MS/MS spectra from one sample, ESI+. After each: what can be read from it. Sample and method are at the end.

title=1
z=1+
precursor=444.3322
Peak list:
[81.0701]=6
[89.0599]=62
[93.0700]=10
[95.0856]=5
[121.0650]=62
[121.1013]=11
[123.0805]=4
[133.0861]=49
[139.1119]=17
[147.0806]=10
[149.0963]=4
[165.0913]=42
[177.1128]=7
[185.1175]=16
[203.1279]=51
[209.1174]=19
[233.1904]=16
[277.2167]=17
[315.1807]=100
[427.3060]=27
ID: Likely CC(C)(C)CC(C)(C)c1ccc(OCCOCCOCCOCCOCCO)cc1 (C24H42O6, [M+NH4]+). Class: Benzene and substituted derivatives. (p = 0.74). RT = 10.3 min.
Peak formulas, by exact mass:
- m/z 81.0701 C6H9+
- m/z 93.0700 C7H9+
- m/z 95.0856 C7H11+
- m/z 121.0650 C8H9O+
- m/z 121.1013 C9H13+
- m/z 123.0805 C8H11O+
- m/z 139.1119 C9H15O+
- m/z 147.0806 C10H11O+
- m/z 149.0963 C10H13O+
- m/z 165.0913 C10H13O2+
- m/z 185.1175 C10H17O3+
- m/z 203.1279 C10H19O4+
- m/z 209.1174 C12H17O3+
- m/z 233.1904 C16H25O+
- m/z 315.1807 C16H27O6+
- m/z 427.3060 C24H43O6+
Possible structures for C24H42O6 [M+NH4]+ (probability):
- 74% CC(C)(C)CC(C)(C)c1ccc(OCCOCCOCCOCCOCCO)cc1
- 26% something else

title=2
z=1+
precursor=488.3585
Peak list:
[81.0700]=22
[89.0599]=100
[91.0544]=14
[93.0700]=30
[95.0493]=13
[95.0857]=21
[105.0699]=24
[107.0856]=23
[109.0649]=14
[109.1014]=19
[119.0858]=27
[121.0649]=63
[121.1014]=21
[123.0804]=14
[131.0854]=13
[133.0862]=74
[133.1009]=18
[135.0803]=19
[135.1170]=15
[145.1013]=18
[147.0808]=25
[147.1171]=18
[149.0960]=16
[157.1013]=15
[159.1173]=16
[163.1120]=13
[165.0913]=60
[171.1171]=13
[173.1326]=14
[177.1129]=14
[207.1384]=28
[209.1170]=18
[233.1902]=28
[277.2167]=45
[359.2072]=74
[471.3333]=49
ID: [M+NH4]+ of C26H46O7; best candidate, uncertain: CC(C)(C)CC(C)(C)c1ccc(OCCOCCOCCOCCOCCOCCO)cc1. Class: Benzene and substituted derivatives. (p = 0.50). RT = 10.3 min.
Peak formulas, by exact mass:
- m/z 81.0700 C6H9+
- m/z 91.0544 C7H7+
- m/z 93.0700 C7H9+
- m/z 95.0493 C6H7O+
- m/z 95.0857 C7H11+
- m/z 105.0699 C8H9+
- m/z 107.0856 C8H11+
- m/z 109.0649 C7H9O+
- m/z 109.1014 C8H13+
- m/z 119.0858 C9H11+
- m/z 121.0649 C8H9O+
- m/z 121.1014 C9H13+
- m/z 123.0804 C8H11O+
- m/z 131.0854 C10H11+
- m/z 135.0803 C9H11O+
- m/z 135.1170 C10H15+
- m/z 147.0808 C10H11O+
- m/z 147.1171 C11H15+
- m/z 149.0960 C10H13O+
- m/z 157.1013 C12H13+
- m/z 159.1173 C12H15+
- m/z 163.1120 C11H15O+
- m/z 165.0913 C10H13O2+
- m/z 171.1171 C13H15+
- m/z 173.1326 C13H17+
- m/z 207.1384 C13H19O2+
- m/z 209.1170 C12H17O3+
- m/z 233.1902 C16H25O+
- m/z 359.2072 C18H31O7+
- m/z 471.3333 C26H47O7+
Possible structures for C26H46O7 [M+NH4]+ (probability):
- 50% CC(C)(C)CC(C)(C)c1ccc(OCCOCCOCCOCCOCCOCCO)cc1
- 50% something else

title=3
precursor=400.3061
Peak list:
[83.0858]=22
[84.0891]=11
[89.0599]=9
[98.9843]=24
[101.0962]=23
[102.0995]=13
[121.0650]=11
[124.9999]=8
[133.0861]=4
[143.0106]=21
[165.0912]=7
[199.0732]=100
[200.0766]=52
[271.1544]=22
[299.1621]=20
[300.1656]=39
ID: Likely formula C22H38O5 ([M+NH4]+, ion C22H42NO5+). Some main peaks are unassigned, so the spectrum may be mixed. RT = 10.3 min

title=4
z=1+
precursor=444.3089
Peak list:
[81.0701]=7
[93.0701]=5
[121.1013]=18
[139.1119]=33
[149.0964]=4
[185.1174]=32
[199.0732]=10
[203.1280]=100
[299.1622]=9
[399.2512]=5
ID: Likely formula C20H43O7P ([M+NH4]+, ion C20H47NO7P+). A better scan would help confirm this. (p = 0.79). RT = 10.3 min.
Peak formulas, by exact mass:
- m/z 81.0701 C6H9+
- m/z 93.0701 C7H9+
- m/z 121.1013 C9H13+
- m/z 139.1119 C9H15O+
- m/z 149.0964 C10H13O+
- m/z 185.1174 C10H17O3+
- m/z 199.0732 C6H16O5P+
- m/z 203.1280 C10H19O4+
- m/z 299.1622 C12H28O6P+
- m/z 399.2512 C18H40O7P+

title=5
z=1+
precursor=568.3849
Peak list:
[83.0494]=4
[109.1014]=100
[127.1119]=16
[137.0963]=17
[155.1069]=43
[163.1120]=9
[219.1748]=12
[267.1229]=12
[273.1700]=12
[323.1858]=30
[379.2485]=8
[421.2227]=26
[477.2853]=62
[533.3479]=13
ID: Likely formula C31H50O8 ([M+NH4]+, ion C31H54NO8+). (p = 0.87). RT = 10.4 min.
Peak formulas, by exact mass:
- m/z 83.0494 C5H7O+
- m/z 109.1014 C8H13+
- m/z 127.1119 C8H15O+
- m/z 137.0963 C9H13O+
- m/z 155.1069 C9H15O2+
- m/z 163.1120 C11H15O+
- m/z 219.1748 C15H23O+
- m/z 267.1229 C14H19O5+
- m/z 273.1700 C14H25O5+
- m/z 323.1858 C18H27O5+
- m/z 379.2485 C22H35O5+
- m/z 533.3479 C31H49O7+

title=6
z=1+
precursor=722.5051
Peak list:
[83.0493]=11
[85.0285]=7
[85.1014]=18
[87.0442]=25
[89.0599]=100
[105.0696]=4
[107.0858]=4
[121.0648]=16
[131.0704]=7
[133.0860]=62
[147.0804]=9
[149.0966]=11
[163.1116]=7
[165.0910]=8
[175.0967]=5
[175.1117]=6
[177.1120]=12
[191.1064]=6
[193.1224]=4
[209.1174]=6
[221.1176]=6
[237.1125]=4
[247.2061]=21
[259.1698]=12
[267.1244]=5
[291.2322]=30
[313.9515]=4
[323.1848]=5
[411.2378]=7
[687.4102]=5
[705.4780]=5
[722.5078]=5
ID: [M+NH4]+ of C37H68O12; a weak lead is CCCCCCCCCc1ccc(OCCOCCOCCOCCOCCOCCOCCOCCOCCOCCOCCO)cc1 or something close to it. (p = 0.52). RT = 10.5 min.
Peak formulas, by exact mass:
- m/z 83.0493 C5H7O+
- m/z 85.0285 C4H5O2+
- m/z 85.1014 C6H13+
- m/z 87.0442 C4H7O2+
- m/z 89.0599 C4H9O2+
- m/z 105.0696 C8H9+
- m/z 107.0858 C8H11+
- m/z 121.0648 C8H9O+
- m/z 131.0704 C6H11O3+
- m/z 147.0804 C10H11O+
- m/z 149.0966 C10H13O+
- m/z 163.1116 C11H15O+
- m/z 165.0910 C10H13O2+
- m/z 175.0967 C8H15O4+
- m/z 175.1117 C12H15O+
- m/z 177.1120 C8H17O4+
- m/z 191.1064 C12H15O2+
- m/z 193.1224 C12H17O2+
- m/z 209.1174 C12H17O3+
- m/z 221.1176 C13H17O3+
- m/z 237.1125 C13H17O4+
- m/z 247.2061 C17H27O+
- m/z 259.1698 C17H23O2+
- m/z 291.2322 C19H31O2+
- m/z 323.1848 C18H27O5+
- m/z 705.4780 C37H69O12+
- m/z 722.5078 precursor
Possible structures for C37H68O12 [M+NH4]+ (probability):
- 34% CCCCCCCCCc1ccc(OCCOCCOCCOCCOCCOCCOCCOCCOCCOCCOCCO)cc1
- 9% CCCCCCC(C)(C)c1ccc(OCCOCCOCCOCCOCCOCCOCCOCCOCCOCCOCCO)cc1
- 4% CCC(C)CCC(CC)c1ccc(OCCOCCOCCOCCOCCOCCOCCOCCOCCOCCOCCO)cc1
- 53% something else

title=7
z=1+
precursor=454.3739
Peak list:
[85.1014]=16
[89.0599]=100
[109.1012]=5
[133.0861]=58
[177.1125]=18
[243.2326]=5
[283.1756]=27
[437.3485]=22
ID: [M+NH4]+ of C23H48O7; a weak lead is CCCCCCCCCCCOCCOCCOCCOCCOCCOCCO or something close to it. Class: Organooxygen compounds. (p = 0.65). RT = 10.5 min.
Peak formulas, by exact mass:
- m/z 85.1014 C6H13+
- m/z 89.0599 C4H9O2+
- m/z 109.1012 C8H13+
- m/z 177.1125 C8H17O4+
- m/z 243.2326 C15H31O2+
- m/z 283.1756 C12H27O7+
- m/z 437.3485 C23H49O7+
Possible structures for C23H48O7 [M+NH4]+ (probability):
- 65% CCCCCCCCCCCOCCOCCOCCOCCOCCOCCO
- 35% something else

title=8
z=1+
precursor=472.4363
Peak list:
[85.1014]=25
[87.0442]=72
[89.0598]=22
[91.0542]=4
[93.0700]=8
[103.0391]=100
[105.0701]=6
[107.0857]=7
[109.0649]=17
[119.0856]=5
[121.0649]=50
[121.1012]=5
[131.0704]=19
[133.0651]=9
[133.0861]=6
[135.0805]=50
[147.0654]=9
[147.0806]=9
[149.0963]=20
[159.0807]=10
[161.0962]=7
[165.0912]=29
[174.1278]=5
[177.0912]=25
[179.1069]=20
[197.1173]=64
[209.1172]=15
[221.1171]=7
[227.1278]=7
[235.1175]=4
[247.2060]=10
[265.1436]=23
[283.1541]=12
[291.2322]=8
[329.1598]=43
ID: Best ion formula, uncertain: C28H58NO4+. (p = 0.53). RT = 10.5 min.
Peak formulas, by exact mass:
- m/z 85.1014 C6H13+
- m/z 87.0442 C4H7O2+
- m/z 91.0542 C7H7+
- m/z 93.0700 C7H9+
- m/z 103.0391 C4H7O3+
- m/z 105.0701 C8H9+
- m/z 107.0857 C8H11+
- m/z 109.0649 C7H9O+
- m/z 119.0856 C9H11+
- m/z 121.0649 C8H9O+
- m/z 121.1012 C9H13+
- m/z 131.0704 C6H11O3+
- m/z 133.0651 C9H9O+
- m/z 135.0805 C9H11O+
- m/z 147.0654 C6H11O4+
- m/z 147.0806 C10H11O+
- m/z 149.0963 C10H13O+
- m/z 161.0962 C11H13O+
- m/z 165.0912 C10H13O2+
- m/z 174.1278 C12H16N+
- m/z 179.1069 C11H15O2+
- m/z 197.1173 C11H17O3+
- m/z 247.2060 C17H27O+

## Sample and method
Source given for the study: Ocean Environmental Samples
MS platform: Q Exactive
Method: Q Exactive LC-MS
Project: 220420 PlumesBlooms EnvMetabOrbi
Tags: Ocean
Accession: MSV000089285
